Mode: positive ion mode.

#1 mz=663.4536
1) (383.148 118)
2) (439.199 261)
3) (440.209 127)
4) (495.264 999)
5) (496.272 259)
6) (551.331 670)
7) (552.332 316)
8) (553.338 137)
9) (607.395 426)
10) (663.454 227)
[M+H]+ of C42H63O4P; best candidate, uncertain: Tris(2,4-di-tert-butylphenyl)phosphate, CC(C)(C)c1ccc(OP(=O)(Oc2ccc(C(C)(C)C)cc2C(C)(C)C)Oc2ccc(C(C)(C)C)cc2C(C)(C)C)c(C(C)(C)C)c1. Class: Organic phosphoric acids and derivatives. Retention 585 s.
Chance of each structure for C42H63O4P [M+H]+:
- 0.55 Tris(2,4-di-tert-butylphenyl)phosphate, CC(C)(C)c1ccc(OP(=O)(Oc2ccc(C(C)(C)C)cc2C(C)(C)C)Oc2ccc(C(C)(C)C)cc2C(C)(C)C)c(C(C)(C)C)c1
- 0.45 none of these
Peak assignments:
- 439.199 C26H32O4P+
- 495.264 C30H40O4P+ (C12H24 lost)
- 663.454 C42H64O4P+ (precursor)

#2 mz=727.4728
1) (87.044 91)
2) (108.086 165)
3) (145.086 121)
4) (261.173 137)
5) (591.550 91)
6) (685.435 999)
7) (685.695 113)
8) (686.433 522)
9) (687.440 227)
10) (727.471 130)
Low-mass fragments fit 87.044 C4H7O2+. Formula: undetermined. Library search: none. Retention 599 s.

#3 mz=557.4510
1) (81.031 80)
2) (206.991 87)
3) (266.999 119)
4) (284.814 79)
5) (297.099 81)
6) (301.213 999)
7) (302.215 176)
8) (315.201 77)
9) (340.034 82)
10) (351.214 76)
Best ion formula, uncertain: C31H61N2O6+. This scan alone may not settle the call. Retention 539 s.

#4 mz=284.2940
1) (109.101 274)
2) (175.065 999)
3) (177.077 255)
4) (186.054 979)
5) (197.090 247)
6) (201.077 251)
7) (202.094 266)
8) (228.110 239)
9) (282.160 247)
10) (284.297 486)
Best ion formula, uncertain: C18H38NO+. Some main peaks are unassigned, so the spectrum may be mixed. Retention 557 s.

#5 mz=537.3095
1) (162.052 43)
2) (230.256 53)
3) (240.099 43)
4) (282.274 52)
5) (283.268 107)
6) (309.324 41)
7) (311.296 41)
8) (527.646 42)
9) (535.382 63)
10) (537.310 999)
Best ion formula, uncertain: C31H47NaO4P+. This ion alone may not settle the call. Retention 575 s.

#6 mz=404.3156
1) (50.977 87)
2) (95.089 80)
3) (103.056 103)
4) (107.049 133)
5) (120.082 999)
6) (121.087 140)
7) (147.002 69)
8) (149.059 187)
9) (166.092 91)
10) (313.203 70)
Composition C25H42NO3+; not identified further. Retention 529 s.

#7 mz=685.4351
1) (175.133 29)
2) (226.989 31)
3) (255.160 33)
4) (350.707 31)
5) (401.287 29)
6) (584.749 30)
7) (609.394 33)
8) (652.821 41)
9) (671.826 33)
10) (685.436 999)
Best ion formula, uncertain: C42H63NaO4P+. This ion alone may not settle the call. Retention 569 s.

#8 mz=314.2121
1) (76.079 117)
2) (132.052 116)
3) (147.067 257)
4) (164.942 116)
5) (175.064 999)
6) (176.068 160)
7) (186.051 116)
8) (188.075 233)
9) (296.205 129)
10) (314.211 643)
Likely formula C20H27NO2 ([M+H]+, ion C20H28NO2+). Retention 611 s.

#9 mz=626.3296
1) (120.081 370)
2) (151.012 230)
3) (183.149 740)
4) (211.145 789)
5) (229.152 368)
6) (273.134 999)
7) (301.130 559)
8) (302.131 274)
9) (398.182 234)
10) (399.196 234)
Likely formula C31H43N7O7 ([M+H]+, ion C31H44N7O7+). This scan alone may not settle the call. Retention 293 s.
Peak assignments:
- 120.081 C8H10N+
- 183.149 C10H19N2O+
- 211.145 C11H19N2O2+
- 398.182 C20H24N5O4+

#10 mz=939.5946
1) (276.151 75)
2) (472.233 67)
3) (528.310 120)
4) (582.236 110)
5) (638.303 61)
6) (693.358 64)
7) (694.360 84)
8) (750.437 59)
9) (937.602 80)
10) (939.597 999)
[M+Na]+ of C56H84O10; best candidate, uncertain: CC(C)(C)c1cc(CCC(=O)OCC(CO)(COC(=O)CCc2cc(C(C)(C)C)c(O)c(C(C)(C)C)c2)COC(=O)CCc2cc(C(C)(C)C)c(O)c(C(C)(C)C)c2)cc(C(C)(C)C)c1O. This ion alone may not settle the call. Retention 607 s.

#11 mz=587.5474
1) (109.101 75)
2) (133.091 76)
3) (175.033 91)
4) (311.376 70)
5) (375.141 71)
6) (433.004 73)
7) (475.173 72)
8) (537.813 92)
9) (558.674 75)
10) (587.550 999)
Best ion formula, uncertain: C36H72N2NaO2+. This ion alone may not settle the call. Retention 624 s.

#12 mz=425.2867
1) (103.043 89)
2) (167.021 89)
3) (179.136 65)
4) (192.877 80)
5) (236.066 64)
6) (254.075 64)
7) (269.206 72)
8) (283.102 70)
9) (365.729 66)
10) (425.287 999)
Best ion formula, uncertain: C22H42NaO6+. This scan alone may not settle the call. Retention 516 s.

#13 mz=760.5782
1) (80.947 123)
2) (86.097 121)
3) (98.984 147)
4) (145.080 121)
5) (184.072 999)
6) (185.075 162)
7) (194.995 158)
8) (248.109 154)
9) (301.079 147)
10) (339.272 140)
Composition C42H83NO8P+; not identified further. This scan alone may not settle the call. Retention 495 s.

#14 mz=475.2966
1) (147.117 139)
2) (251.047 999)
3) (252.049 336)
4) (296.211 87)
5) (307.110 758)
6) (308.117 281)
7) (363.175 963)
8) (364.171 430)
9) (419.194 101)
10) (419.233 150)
Best ion formula, uncertain: C28H44O4P+. This scan alone may not settle the call. Retention 505 s.
Chance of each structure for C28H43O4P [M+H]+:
- 0.13 CC(C)(C)CC(C)(C)c1ccc(OP(=O)(O)Oc2ccc(C(C)(C)CC(C)(C)C)cc2)cc1
- 0.04 bis(4-tert-butylphenyl) 2-ethylhexyl phosphate, CCCCC(CC)COP(=O)(Oc1ccc(C(C)(C)C)cc1)Oc1ccc(C(C)(C)C)cc1
- 0.03 bis(4-octylphenyl) hydrogen phosphate, CCCCCCCCc1ccc(OP(=O)(O)Oc2ccc(CCCCCCCC)cc2)cc1
- 0.80 none of these
Peak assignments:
- 147.117 C11H15+
- 307.110 C16H20O4P+ (C12H24 lost)
- 419.233 C24H36O4P+ (C4H8 lost)

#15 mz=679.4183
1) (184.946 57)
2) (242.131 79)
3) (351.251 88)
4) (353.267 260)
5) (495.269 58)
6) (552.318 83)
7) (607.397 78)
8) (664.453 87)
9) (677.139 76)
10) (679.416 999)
Best ion formula, uncertain: C39H60NaO8+. This ion alone may not settle the call. Retention 512 s.

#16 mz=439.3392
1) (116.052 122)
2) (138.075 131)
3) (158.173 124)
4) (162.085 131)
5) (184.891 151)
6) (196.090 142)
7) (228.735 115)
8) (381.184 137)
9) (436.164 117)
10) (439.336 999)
Best ion formula, uncertain: C24H48NaO5+. This ion alone may not settle the call. Retention 581 s.

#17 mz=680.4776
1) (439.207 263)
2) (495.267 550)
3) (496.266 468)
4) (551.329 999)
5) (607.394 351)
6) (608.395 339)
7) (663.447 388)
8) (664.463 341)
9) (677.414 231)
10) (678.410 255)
[M+NH4]+ of C42H63O4P; best candidate, uncertain: Tris(2,4-di-tert-butylphenyl)phosphate, CC(C)(C)c1ccc(OP(=O)(Oc2ccc(C(C)(C)C)cc2C(C)(C)C)Oc2ccc(C(C)(C)C)cc2C(C)(C)C)c(C(C)(C)C)c1. Class: Organic phosphoric acids and derivatives. Retention 578 s.
Chance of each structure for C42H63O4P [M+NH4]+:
- 0.61 Tris(2,4-di-tert-butylphenyl)phosphate, CC(C)(C)c1ccc(OP(=O)(Oc2ccc(C(C)(C)C)cc2C(C)(C)C)Oc2ccc(C(C)(C)C)cc2C(C)(C)C)c(C(C)(C)C)c1
- 0.39 none of these
Peak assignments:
- 495.267 C30H40O4P+ (C12H27N lost)
- 551.329 C34H48O4P+ (C8H19N lost)
- 607.394 C38H56O4P+ (C4H11N lost)
- 663.447 C42H64O4P+ (NH3 lost)

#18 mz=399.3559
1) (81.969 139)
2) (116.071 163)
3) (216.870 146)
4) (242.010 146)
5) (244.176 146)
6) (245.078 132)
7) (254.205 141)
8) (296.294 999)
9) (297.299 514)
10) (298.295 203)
Best ion formula, uncertain: C23H47N2O3+. Some main peaks are unassigned, so the spectrum may be mixed. Retention 404 s.

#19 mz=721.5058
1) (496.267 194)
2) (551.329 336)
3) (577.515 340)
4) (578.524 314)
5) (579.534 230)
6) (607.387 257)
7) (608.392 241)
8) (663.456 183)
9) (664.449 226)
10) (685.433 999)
Best ion formula, uncertain: C44H70N2O4P+. This ion alone may not settle the call. Retention 580 s.

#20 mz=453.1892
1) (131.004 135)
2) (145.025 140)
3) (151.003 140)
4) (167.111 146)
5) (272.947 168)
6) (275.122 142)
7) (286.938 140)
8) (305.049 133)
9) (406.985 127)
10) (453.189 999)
Best ion formula, uncertain: C24H30NaO7+. This ion alone may not settle the call. Retention 349 s.

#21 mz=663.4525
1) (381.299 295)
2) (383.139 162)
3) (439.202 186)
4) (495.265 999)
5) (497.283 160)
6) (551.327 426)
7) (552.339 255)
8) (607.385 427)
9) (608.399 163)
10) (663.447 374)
[M+H]+ of C42H63O4P; best candidate, uncertain: Tris(2,4-di-tert-butylphenyl)phosphate, CC(C)(C)c1ccc(OP(=O)(Oc2ccc(C(C)(C)C)cc2C(C)(C)C)Oc2ccc(C(C)(C)C)cc2C(C)(C)C)c(C(C)(C)C)c1. Retention 554 s.
Chance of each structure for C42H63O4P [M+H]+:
- 0.55 Tris(2,4-di-tert-butylphenyl)phosphate, CC(C)(C)c1ccc(OP(=O)(Oc2ccc(C(C)(C)C)cc2C(C)(C)C)Oc2ccc(C(C)(C)C)cc2C(C)(C)C)c(C(C)(C)C)c1
- 0.04 tris(2,6-ditert-butylphenyl) phosphate, CC(C)(C)c1cccc(C(C)(C)C)c1OP(=O)(Oc1c(C(C)(C)C)cccc1C(C)(C)C)Oc1c(C(C)(C)C)cccc1C(C)(C)C
- 0.41 none of these
Peak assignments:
- 383.139 C22H24O4P+
- 439.202 C26H32O4P+
- 495.265 C30H40O4P+ (C12H24 lost)
- 497.283 C30H42O4P+ (C12H22 lost)
- 551.327 C34H48O4P+ (C8H16 lost)
- 607.385 C38H56O4P+ (C4H8 lost)
- 663.447 C42H64O4P+ (precursor)

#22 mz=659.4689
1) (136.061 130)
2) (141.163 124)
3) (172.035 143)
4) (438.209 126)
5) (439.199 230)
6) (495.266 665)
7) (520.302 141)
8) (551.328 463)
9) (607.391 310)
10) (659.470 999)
Low-mass fragments fit 141.163 C10H21+. Formula: undetermined. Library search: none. Retention 572 s.

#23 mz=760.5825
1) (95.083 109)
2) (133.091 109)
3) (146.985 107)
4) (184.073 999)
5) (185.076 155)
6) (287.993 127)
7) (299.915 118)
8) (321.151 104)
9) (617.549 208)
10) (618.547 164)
Probably PC 34:1, C42H82NO8P, as [M+H]+. Retention 566 s.
Peak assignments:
- 184.073 C5H15NO4P+
- 617.549 C40H73O4+ (C2H10NO4P lost)

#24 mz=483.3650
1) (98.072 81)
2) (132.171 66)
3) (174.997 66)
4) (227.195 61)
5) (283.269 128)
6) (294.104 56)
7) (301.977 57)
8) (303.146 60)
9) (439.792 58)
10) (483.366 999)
Best ion formula, uncertain: C26H52NaO6+. This ion alone may not settle the call. Retention 580 s.

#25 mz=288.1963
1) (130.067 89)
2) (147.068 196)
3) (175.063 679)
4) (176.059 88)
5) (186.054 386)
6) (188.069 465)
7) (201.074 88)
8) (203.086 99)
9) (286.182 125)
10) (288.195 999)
Composition C18H26NO2+; not identified further. Retention 511 s.

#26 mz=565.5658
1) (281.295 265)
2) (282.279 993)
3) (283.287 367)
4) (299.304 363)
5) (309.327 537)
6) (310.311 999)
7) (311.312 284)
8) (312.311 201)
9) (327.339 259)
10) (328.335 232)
Best ion formula, uncertain: C36H73N2O2+. Retention 631 s.
Chance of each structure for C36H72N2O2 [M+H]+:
- 0.32 N-[2-(hexadecanoylamino)ethyl]octadecanamide, CCCCCCCCCCCCCCCCCC(=O)NCCNC(=O)CCCCCCCCCCCCCCC
- 0.05 N-[4-(hexadecanoylamino)butyl]hexadecanamide, CCCCCCCCCCCCCCCC(=O)NCCCCNC(=O)CCCCCCCCCCCCCCC
- 0.63 none of these
Peak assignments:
- 281.295 C18H37N2+
- 282.279 C18H36NO+
- 299.304 C18H39N2O+
- 309.327 C20H41N2+
- 310.311 C20H40NO+

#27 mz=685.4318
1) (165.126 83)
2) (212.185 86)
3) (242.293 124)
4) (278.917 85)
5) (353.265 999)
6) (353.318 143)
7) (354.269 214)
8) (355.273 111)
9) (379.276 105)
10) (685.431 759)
Best ion formula, uncertain: C42H63NaO4P+. This ion alone may not settle the call. Retention 514 s.

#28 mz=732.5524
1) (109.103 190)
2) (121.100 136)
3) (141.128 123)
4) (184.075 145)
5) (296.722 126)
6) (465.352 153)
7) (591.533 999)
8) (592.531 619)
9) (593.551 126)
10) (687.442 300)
Best ion formula, uncertain: C40H79NO8P+. Class: Glycerophospholipids. Retention 580 s.
Peak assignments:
- 121.100 C9H13+
- 141.128 C9H17O+
- 184.075 C12H10NO+
- 465.352 C28H49O5+
- 591.533 C38H71O4+ (C2H8NO4P lost)
- 592.531 C37H70NO4+ (C3H9O4P lost)
- 593.551 C38H73O4+ (C2H6NO4P lost)

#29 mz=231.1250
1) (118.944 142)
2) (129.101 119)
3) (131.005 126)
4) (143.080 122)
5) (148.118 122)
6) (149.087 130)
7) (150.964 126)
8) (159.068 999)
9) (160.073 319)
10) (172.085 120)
Tentative formulas, best first: C12H15N4O+, score 0.10. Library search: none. Retention 299 s.

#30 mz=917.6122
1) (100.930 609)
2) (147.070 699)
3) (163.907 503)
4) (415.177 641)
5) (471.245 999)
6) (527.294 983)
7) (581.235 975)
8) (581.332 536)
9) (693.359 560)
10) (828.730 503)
Best ion formula, uncertain: C56H85O10+. This scan alone may not settle the call. Some main peaks are unassigned, so the spectrum may be mixed. Retention 610 s.

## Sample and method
Organism listed for the study: Homo sapiens
Acquired on: maXis
Study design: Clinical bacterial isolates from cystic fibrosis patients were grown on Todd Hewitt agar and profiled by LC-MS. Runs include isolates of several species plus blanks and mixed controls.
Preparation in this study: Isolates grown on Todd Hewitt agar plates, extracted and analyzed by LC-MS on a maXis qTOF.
Sample metadata: medium: Todd Hewitt agar; material: clinical isolate from cystic fibrosis patient
Dataset: CF Strains Todd Hewitt Agar
Repository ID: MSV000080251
